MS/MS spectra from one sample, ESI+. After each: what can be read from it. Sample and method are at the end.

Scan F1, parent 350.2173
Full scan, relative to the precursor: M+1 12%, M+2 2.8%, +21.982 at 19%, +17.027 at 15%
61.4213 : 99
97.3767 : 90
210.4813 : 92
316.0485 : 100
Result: Tentative composition C16H32NO7+. This scan alone may not settle the call. Some main peaks are unassigned, so the spectrum may be mixed. Observed at 0.5 min. Energy setting: 30.

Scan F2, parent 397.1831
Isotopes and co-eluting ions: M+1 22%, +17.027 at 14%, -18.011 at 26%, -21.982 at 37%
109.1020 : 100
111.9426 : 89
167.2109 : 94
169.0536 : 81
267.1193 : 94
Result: Ion formula C18H30NaO8+; adduct and structure open. This ion alone may not settle the call. Some main peaks are unassigned, so the spectrum may be mixed. Observed at 0.4 min. Energy setting: 30.

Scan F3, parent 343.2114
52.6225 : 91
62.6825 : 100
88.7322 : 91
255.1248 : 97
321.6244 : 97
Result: Tentative composition C18H31O6+. This scan alone may not settle the call. Some main peaks are unassigned, so the spectrum may be mixed. The spectrum may be mixed. Observed at 0.4 min. Energy setting: 30.

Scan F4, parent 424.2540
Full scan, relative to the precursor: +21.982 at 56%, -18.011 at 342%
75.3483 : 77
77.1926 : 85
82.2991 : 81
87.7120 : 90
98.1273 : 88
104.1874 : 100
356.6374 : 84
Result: Tentative composition C19H38NO9+. This ion alone may not settle the call. Some main peaks are unassigned, so the spectrum may be mixed. Observed at 0.4 min. Energy setting: 30.

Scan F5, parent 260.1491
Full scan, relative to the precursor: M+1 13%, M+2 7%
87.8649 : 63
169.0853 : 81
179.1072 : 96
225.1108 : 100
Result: Ion formula C12H22NO5+; adduct and structure open. Estimated probability 0.97. Observed at 0.4 min. Energy setting: 30.
Annotated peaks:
  179.1072: C11H15O2+ (loss of CH7NO3)
  169.0853: C9H13O3+ (loss of C3H9NO2)

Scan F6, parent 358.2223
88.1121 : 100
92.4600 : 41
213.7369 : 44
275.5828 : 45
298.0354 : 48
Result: Tentative composition C18H32NO6+. This scan alone may not settle the call. Some main peaks are unassigned, so the spectrum may be mixed. The spectrum may be mixed. Observed at 0.4 min. Energy setting: 30.

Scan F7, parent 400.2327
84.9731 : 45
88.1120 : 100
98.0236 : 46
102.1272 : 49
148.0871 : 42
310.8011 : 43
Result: Tentative composition C20H34NO7+. Estimated probability 0.58. The spectrum may be mixed. Observed at 0.4 min. Energy setting: 30.
Chance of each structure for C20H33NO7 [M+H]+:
  candoxatrilat, COCCOCC(CC1(C(=O)NC2CCC(C(=O)O)CC2)CCCC1)C(=O)O (0.11)
  something else (0.89)
Annotated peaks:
  148.0871: C10H12O+•
  102.1272: C6H16N+
  98.0236: C4H4NO2+
  88.1120: C5H14N+

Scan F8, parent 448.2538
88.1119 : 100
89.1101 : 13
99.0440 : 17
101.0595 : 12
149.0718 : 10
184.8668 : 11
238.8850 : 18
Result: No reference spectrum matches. Ranked ion formulas (unconfirmed): C21H38NO9+ (55% of fragment height). Under C21H38NO9+: main product ions: 101.0595 C5H9O2+, 99.0440 C5H7O2+. The spectrum may be mixed. Observed at 0.4 min. Energy setting: 30.

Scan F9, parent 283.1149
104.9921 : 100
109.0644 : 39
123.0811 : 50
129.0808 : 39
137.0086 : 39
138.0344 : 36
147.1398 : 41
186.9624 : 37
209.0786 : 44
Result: Tentative composition C12H20NaO6+. This ion alone may not settle the call. Some main peaks are unassigned, so the spectrum may be mixed. The spectrum may be mixed. Observed at 0.4 min. Energy setting: 30.

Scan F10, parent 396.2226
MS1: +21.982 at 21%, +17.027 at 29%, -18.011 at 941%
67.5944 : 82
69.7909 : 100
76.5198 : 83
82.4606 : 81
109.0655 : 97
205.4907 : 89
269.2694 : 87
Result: Tentative composition C17H34NO9+. This ion alone may not settle the call. Some main peaks are unassigned, so the spectrum may be mixed. Observed at 0.4 min. Energy setting: 30.

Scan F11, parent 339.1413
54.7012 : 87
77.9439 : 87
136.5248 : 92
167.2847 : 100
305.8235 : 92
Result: Ion formula C15H24NaO7+; adduct and structure open. This ion alone may not settle the call. Some main peaks are unassigned, so the spectrum may be mixed. The spectrum may be mixed. Observed at 0.4 min. Energy setting: 30.

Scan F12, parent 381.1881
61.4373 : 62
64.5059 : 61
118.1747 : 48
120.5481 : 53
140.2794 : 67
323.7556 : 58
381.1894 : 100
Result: Tentative composition C18H30NaO7+. This ion alone may not settle the call. Some main peaks are unassigned, so the spectrum may be mixed. The spectrum may be mixed. Observed at 0.4 min. Energy setting: 30.

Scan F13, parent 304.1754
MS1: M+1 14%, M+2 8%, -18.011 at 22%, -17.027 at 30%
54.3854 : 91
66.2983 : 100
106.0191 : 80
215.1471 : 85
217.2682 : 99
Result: Tentative composition C14H26NO6+. This scan alone may not settle the call. Some main peaks are unassigned, so the spectrum may be mixed. Observed at 0.5 min. Energy setting: 30.

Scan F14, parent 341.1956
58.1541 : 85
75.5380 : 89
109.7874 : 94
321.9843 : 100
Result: Tentative composition C18H29O6+. This scan alone may not settle the call. Some main peaks are unassigned, so the spectrum may be mixed. The spectrum may be mixed. Observed at 0.4 min. Energy setting: 30.

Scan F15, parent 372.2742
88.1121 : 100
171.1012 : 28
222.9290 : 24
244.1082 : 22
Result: Tentative composition C20H38NO5+. Estimated probability 0.70. The spectrum may be mixed. Observed at 0.4 min. Energy setting: 30.
Annotated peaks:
  171.1012: C9H15O3+
  88.1121: C5H14N+

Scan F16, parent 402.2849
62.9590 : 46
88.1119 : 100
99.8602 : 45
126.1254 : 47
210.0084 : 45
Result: Tentative composition C21H40NO6+. This scan alone may not settle the call. Some main peaks are unassigned, so the spectrum may be mixed. The spectrum may be mixed. Observed at 0.4 min. Energy setting: 30.

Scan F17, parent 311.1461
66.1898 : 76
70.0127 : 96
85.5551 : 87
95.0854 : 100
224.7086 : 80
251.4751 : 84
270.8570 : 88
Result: Tentative composition C14H24NaO6+. This ion alone may not settle the call. Some main peaks are unassigned, so the spectrum may be mixed. The spectrum may be mixed. Observed at 0.4 min. Energy setting: 30.

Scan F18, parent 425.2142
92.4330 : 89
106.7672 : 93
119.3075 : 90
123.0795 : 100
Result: Tentative composition C20H34NaO8+. This ion alone may not settle the call. Some main peaks are unassigned, so the spectrum may be mixed. The spectrum may be mixed. Observed at 0.4 min. Energy setting: 30.

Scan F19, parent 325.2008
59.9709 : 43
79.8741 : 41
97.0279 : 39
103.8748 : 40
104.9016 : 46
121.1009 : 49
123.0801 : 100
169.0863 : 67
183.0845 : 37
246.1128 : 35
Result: Tentative composition C18H29O5+. This scan alone may not settle the call. Estimated probability 0.71. The spectrum may be mixed. Observed at 0.4 min. Energy setting: 30.
Annotated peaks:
  169.0863: C9H13O3+
  123.0801: C8H11O+
  121.1009: C9H13+
  97.0279: C5H5O2+

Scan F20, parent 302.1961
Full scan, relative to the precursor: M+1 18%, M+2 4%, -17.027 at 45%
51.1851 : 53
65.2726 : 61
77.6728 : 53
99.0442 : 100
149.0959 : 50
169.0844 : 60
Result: Ion formula C15H28NO5+; adduct and structure open. Observed at 0.5 min. Energy setting: 30.

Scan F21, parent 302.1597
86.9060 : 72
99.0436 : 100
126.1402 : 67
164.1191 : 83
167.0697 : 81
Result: Ion formula C14H24NO6+; adduct and structure open. This scan alone may not settle the call. Estimated probability 0.94. The spectrum may be mixed. Observed at 0.4 min. Energy setting: 30.
Annotated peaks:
  167.0697: C9H11O3+
  164.1191: C11H16O+•
  99.0436: C5H7O2+

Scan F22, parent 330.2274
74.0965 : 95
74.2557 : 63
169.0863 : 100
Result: Tentative composition C17H32NO5+. Estimated probability 0.79. The spectrum may be mixed. Observed at 0.4 min. Energy setting: 30.
Annotated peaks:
  169.0863: C9H13O3+
  74.0965: C4H12N+

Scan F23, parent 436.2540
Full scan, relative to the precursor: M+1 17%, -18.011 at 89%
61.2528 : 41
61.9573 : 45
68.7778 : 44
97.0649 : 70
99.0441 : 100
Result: Likely formula C20H34O9 ([M+NH4]+, ion C20H38NO9+). This scan alone may not settle the call. Estimated probability 0.81. Observed at 0.5 min. Energy setting: 30.
Annotated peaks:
  99.0441: C5H7O2+
  97.0649: C6H9O+

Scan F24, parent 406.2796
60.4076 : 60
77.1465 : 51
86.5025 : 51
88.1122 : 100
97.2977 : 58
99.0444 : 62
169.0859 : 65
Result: Tentative composition C20H40NO7+. This scan alone may not settle the call. Estimated probability 0.72. The spectrum may be mixed. Observed at 0.4 min. Energy setting: 30.
Annotated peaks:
  169.0859: C9H13O3+
  99.0444: C5H7O2+
  88.1122: C5H14N+

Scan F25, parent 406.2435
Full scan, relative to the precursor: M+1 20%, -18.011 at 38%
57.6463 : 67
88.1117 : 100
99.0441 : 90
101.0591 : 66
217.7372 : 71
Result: Tentative composition C19H36NO8+. This scan alone may not settle the call. Estimated probability 0.84. Observed at 0.4 min. Energy setting: 30.
Annotated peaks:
  101.0591: C5H9O2+
  99.0441: C5H7O2+
  88.1117: C5H14N+

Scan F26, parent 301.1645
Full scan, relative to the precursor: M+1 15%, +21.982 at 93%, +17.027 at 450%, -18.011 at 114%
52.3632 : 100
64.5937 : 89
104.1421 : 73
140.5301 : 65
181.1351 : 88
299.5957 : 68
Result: Tentative composition C15H25O6+. This scan alone may not settle the call. Some main peaks are unassigned, so the spectrum may be mixed. Observed at 0.4 min. Energy setting: 30.

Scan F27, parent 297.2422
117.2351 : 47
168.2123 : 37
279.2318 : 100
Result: Ion formula C18H33O3+; adduct and structure open. This scan alone may not settle the call. Estimated probability 0.97. The spectrum may be mixed. Observed at 0.4 min. Energy setting: 30.
Annotated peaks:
  279.2318: C18H31O2+ (loss of H2O)

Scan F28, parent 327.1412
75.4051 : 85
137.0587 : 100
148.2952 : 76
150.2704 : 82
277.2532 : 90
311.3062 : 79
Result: Tentative composition C14H24NaO7+. This ion alone may not settle the call. Some main peaks are unassigned, so the spectrum may be mixed. The spectrum may be mixed. Observed at 0.4 min. Energy setting: 30.

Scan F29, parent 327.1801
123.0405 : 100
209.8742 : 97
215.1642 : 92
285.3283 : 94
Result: Tentative composition C17H27O6+. This ion alone may not settle the call. Some main peaks are unassigned, so the spectrum may be mixed. The spectrum may be mixed. Observed at 0.4 min. Energy setting: 30.

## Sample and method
Organism or sample type: Caenorhabditis elegans
MS platform: Thermo Orbitrap ID-X Tribrid
Run details: material: whole worms (day 1 adults); method: positive mode lipidomics, C18; medium: NGM plates with OP50, 51 mM NaCl; genotype: osm-8(dr170) ptr-23(dr180) double mutant; time: day 1 adult; sample source: C.Elegans tissue
Project: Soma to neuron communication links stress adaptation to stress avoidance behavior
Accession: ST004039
